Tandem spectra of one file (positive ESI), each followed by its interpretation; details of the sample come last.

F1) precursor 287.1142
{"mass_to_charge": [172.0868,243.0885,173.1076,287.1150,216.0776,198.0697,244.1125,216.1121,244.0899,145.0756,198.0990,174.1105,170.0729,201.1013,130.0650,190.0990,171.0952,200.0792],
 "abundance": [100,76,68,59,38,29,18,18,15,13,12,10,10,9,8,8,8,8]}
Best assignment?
Likely 10-(2-hydroxyethyl)-7,8-dimethylbenzo[g]pteridine-2,4-dione, Cc1cc2nc3c(=O)[nH]c(=O)nc-3n(CCO)c2cc1C (C14H14N4O3, [M+H]+). Class: Pteridines and derivatives. Observed at 3.0 min.
Possible structures for C14H14N4O3 [M+H]+ (probability): 10-(2-hydroxyethyl)-7,8-dimethylbenzo[g]pteridine-2,4-dione, Cc1cc2nc3c(=O)[nH]c(=O)nc-3n(CCO)c2cc1C 0.76; none of these 0.24

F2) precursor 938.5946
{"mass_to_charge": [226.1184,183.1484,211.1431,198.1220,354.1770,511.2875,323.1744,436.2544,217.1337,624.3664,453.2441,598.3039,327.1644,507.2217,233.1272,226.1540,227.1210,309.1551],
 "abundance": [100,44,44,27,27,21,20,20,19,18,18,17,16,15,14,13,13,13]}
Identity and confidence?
Unknown. Observed at 4.9 min.

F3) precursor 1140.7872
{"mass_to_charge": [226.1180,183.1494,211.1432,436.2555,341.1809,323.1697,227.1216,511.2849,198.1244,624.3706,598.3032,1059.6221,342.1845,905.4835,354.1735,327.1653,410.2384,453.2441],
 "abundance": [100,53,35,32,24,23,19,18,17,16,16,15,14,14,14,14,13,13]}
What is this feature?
No annotation. Observed at 4.9 min.

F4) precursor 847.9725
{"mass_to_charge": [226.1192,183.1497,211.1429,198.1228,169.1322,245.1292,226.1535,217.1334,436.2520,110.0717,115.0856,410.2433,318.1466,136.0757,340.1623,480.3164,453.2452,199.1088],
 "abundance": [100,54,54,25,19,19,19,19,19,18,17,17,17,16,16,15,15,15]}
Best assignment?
Small ions: 115.0856 C5H11N2O+. Observed at 5.1 min.

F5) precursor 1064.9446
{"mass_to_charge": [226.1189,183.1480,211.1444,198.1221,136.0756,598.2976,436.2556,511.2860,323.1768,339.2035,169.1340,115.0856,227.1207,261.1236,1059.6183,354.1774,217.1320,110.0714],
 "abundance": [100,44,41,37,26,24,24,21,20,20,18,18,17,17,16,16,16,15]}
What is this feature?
Small ions: 169.1340 C9H17N2O+, 115.0856 C5H11N2O+. Observed at 5.1 min.

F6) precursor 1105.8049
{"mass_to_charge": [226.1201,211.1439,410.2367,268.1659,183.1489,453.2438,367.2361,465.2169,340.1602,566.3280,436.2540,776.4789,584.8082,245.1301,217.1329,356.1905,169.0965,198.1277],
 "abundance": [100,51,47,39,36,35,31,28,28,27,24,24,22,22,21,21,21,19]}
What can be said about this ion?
Unassigned. Observed at 5.3 min.

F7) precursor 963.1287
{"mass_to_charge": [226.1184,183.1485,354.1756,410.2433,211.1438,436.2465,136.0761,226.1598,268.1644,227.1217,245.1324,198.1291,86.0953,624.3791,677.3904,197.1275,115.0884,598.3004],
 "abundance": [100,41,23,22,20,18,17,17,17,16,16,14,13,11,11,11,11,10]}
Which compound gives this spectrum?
Small ions: 136.0761 C8H10NO+. Commonly read as 136.0761 (tyrosine immonium), though other structures fit. Observed at 5.3 min.

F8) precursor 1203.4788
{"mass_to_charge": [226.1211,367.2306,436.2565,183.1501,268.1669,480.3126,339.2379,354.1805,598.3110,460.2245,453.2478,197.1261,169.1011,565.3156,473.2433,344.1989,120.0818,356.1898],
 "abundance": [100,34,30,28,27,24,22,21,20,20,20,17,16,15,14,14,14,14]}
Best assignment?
Small ions: 169.1011 C13H13+, 120.0818 C8H10N+. Observed at 5.4 min.

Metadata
Species: Homo sapiens
Mass spectrometer: maXis
Extract: methanol-water (4:1)
Clinical group: healthy
Method: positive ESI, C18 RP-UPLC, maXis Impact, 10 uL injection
Material: breast milk
